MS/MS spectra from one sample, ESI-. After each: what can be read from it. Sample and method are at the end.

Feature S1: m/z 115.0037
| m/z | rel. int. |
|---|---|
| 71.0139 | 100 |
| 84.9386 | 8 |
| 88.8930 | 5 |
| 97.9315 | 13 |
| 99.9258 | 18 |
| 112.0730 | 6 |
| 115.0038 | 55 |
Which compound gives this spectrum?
C4H3O4-; most likely C4H4O4 as [M-H]-. No structure assigned. A better scan would help confirm this. The spectrum may be mixed. Eluted at 363 s. Energy setting: 10.
Fragment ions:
  71.0139 = C3H3O2- (loss of CO2)
  115.0038 = C4H3O4- (precursor)
Possible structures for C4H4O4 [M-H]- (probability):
  Fumaric acid, O=C(O)C=CC(=O)O (0.38)
  2-oxooxetane-3-carboxylic acid, O=C(O)C1COC1=O (0.07)
  2-methyl-3-oxooxirane-2-carboxylic acid, CC1(C(=O)O)OC1=O (0.04)
  none of these (0.51)

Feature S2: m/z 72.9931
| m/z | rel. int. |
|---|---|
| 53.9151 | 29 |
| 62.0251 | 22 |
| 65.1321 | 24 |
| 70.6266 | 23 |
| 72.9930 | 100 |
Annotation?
Ion formula C2HO3-; adduct and structure open. May be an in-source fragment. The spectrum may be mixed. Eluted at 363 s. Energy setting: 30.

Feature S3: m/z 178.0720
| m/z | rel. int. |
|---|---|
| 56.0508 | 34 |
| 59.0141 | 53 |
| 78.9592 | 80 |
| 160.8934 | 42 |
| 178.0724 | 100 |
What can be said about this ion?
Ion formula C6H12NO5-; adduct and structure open. The spectrum may be mixed. Eluted at 364 s. Energy setting: 30.

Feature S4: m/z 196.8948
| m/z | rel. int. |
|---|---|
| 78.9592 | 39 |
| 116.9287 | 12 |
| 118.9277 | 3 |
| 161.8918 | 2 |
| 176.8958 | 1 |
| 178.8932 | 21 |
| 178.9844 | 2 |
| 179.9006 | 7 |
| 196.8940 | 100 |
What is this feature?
Likely inorganic or metal-containing ion. Eluted at 380 s. Energy setting: 40.

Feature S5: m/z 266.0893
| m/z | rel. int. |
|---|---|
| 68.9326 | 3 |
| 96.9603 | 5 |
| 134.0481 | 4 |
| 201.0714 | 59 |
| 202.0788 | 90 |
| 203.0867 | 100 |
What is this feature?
Best ion formula, uncertain: C10H12N5O4-. Much of the strong signal is not assigned to this ion. Eluted at 380 s. Energy setting: 50.

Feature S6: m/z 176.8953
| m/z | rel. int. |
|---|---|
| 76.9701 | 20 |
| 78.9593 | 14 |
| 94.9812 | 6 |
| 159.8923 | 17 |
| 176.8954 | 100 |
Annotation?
Likely inorganic or metal-containing ion. Eluted at 387 s. Energy setting: 40.

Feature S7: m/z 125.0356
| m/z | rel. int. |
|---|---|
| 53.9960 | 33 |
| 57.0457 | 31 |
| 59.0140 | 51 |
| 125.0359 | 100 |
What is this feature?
C5H5N2O2-; most likely C5H6N2O2 as [M-H]-. No structure assigned. Eluted at 394 s. Energy setting: 30.
Fragment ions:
  59.0140 = C2H3O2- (loss of C3H2N2)
  125.0359 = C5H5N2O2- (precursor)

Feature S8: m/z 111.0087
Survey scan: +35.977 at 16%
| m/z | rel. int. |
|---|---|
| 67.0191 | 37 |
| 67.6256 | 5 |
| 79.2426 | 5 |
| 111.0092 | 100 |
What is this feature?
Ion formula C5H3O3-; adduct and structure open. May be an in-source fragment. Eluted at 398 s. Energy setting: 30.
Fragment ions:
  67.0191 = C4H3O- (loss of CO2)
  111.0092 = C5H3O3- (precursor)

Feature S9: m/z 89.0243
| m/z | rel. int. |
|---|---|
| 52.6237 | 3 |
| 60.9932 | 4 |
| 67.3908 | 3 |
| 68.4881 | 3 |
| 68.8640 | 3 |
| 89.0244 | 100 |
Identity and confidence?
Ion formula C3H5O3-; adduct and structure open. A better scan would help confirm this. Eluted at 402 s. Energy setting: 30.

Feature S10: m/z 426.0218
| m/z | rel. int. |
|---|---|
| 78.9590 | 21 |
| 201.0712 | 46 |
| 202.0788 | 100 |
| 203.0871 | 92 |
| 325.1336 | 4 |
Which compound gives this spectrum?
Tentative formulas, best first: C22H15Cl2NO2P- (94% of fragment height). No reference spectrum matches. Eluted at 406 s. Energy setting: 50.

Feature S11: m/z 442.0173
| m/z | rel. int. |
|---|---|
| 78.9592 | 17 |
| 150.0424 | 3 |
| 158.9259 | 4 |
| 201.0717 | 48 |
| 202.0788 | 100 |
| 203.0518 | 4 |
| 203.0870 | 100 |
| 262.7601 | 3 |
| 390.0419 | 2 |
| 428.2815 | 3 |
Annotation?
Probably not a sample metabolite as such: copper adduct ion, CuC14H19O12-. Eluted at 406 s. Energy setting: 50.

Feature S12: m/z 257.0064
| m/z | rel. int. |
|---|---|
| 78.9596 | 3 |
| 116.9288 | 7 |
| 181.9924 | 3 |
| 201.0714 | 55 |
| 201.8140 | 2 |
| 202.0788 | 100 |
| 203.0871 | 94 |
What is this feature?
Ion formula C6H10O9P-; adduct and structure open. Another ion of the same compound would help confirm this. Much of the strong signal is not assigned to this ion. Eluted at 407 s. Energy setting: 50.

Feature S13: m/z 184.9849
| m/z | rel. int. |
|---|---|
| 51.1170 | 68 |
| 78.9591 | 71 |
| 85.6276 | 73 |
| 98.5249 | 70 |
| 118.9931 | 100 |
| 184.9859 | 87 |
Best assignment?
Best ion formula, uncertain: C3H6O7P-. A better scan would help confirm this. Much of the strong signal is not assigned to this ion. Eluted at 409 s. Energy setting: 50.

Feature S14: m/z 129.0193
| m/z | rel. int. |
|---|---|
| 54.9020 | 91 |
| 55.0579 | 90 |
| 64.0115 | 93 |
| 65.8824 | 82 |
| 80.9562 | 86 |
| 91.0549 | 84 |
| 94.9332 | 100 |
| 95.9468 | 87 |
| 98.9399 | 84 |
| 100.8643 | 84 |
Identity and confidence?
Best ion formula, uncertain: C5H5O4-. Much of the strong signal is not assigned to this ion. Eluted at 414 s. Energy setting: 50.

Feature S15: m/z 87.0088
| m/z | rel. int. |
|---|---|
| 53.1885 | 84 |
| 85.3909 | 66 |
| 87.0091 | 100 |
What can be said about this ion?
Best ion formula, uncertain: C3H3O3-. May be an in-source fragment. Eluted at 417 s. Energy setting: 20.

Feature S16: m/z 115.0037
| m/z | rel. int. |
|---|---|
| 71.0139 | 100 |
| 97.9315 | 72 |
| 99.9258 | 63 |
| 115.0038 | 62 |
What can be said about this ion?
C4H3O4-; most likely C4H4O4 as [M-H]-. No structure assigned. The spectrum may be mixed. Eluted at 418 s. Energy setting: 10.

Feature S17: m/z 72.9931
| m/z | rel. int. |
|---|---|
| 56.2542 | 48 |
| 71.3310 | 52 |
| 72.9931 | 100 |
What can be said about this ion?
Ion formula C2HO3-; adduct and structure open. Another ion of the same compound would help confirm this. The spectrum may be mixed. Eluted at 425 s. Energy setting: 30.

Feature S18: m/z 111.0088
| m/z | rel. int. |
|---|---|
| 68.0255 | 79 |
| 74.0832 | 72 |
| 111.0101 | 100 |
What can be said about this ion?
Best ion formula, uncertain: C5H3O3-. May be an in-source fragment. Eluted at 428 s. Energy setting: 30.

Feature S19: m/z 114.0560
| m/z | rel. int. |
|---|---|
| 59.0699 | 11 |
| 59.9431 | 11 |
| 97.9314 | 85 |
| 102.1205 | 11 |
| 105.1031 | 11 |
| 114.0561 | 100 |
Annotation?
Best ion formula, uncertain: C5H8NO2-. Eluted at 430 s. Energy setting: 40.

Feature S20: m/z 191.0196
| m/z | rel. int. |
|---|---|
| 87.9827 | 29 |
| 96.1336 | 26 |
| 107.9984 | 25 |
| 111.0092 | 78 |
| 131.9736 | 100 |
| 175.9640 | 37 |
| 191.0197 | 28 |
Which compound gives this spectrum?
Ion formula C6H7O7-; adduct and structure open. Much of the strong signal is not assigned to this ion. The spectrum may be mixed. Eluted at 430 s. Energy setting: 30.

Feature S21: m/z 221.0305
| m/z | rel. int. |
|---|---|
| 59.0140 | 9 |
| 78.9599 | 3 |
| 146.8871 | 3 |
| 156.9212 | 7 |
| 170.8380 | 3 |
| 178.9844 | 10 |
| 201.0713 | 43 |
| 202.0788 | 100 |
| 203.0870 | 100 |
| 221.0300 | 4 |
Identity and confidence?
Small ions: 59.0140 C2H3O2-. No confident formula. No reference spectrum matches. The spectrum may be mixed. Eluted at 431 s. Energy setting: 50.

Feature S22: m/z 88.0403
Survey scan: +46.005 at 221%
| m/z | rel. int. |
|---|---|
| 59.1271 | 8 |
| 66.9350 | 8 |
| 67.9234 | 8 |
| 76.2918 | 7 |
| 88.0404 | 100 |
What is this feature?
Best ion formula, uncertain: C3H6NO2-. May be an in-source fragment. Eluted at 437 s. Energy setting: 40.

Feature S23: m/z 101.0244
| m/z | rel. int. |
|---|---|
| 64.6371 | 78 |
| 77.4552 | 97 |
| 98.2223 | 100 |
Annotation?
Ion formula C4H5O3-; adduct and structure open. A better scan would help confirm this. The spectrum may be mixed. Eluted at 441 s. Energy setting: 40.

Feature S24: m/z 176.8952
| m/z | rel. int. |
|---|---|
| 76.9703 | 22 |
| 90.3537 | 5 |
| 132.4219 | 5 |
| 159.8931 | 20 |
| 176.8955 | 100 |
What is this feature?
Likely inorganic or metal-containing ion. A better scan would help confirm this. Eluted at 454 s. Energy setting: 40.

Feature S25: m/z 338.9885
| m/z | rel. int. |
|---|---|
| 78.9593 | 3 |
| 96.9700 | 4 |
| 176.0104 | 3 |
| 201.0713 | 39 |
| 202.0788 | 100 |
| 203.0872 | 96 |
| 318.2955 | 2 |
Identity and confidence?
Best ion formula, uncertain: C6H13O12P2-. Much of the strong signal is not assigned to this ion. The spectrum may be mixed. Eluted at 462 s. Energy setting: 50.

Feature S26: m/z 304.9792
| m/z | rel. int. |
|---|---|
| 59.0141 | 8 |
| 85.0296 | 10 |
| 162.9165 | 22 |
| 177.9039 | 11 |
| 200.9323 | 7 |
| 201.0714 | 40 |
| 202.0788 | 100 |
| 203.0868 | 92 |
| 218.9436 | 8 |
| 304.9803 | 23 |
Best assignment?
Small ions: 85.0296 C4H5O2-, 59.0141 C2H3O2-. No confident formula. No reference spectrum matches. Eluted at 463 s. Energy setting: 40.

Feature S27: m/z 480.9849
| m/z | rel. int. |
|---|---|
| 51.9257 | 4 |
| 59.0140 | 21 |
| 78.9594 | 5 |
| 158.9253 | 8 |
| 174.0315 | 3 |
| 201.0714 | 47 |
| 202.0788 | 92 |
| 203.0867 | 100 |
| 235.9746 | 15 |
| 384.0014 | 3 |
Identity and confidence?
Probably not a sample metabolite as such: copper adduct ion, CuC16H17NO10Cl-. Eluted at 468 s. Energy setting: 40.

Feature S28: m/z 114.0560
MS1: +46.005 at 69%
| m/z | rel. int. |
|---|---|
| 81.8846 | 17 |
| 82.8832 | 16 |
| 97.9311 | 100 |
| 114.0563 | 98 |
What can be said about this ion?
Best ion formula, uncertain: C5H8NO2-. Much of the strong signal is not assigned to this ion. Eluted at 484 s. Energy setting: 40.

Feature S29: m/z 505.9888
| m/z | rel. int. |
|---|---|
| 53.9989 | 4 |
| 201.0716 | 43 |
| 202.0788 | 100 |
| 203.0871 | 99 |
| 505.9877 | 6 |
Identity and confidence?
Probably not a sample metabolite as such: copper adduct ion, CuC13H18N3O12Cl-. Eluted at 487 s. Energy setting: 10.

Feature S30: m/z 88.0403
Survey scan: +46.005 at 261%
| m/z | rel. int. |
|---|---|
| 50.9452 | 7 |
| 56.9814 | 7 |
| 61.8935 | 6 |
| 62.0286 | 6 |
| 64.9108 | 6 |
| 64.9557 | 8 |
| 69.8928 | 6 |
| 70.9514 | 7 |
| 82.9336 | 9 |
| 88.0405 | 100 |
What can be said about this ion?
Best ion formula, uncertain: C3H6NO2-. Eluted at 489 s. Energy setting: 40.

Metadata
Mass spectrometer: Thermo Orbitrap Exploris 120
Run type: pooled QC
This injection: chromatography: HILIC; Atlantis Premier BEH Z-HILIC Column (2.1 × 100 mm, 1.7 μm); material: Colon
Title: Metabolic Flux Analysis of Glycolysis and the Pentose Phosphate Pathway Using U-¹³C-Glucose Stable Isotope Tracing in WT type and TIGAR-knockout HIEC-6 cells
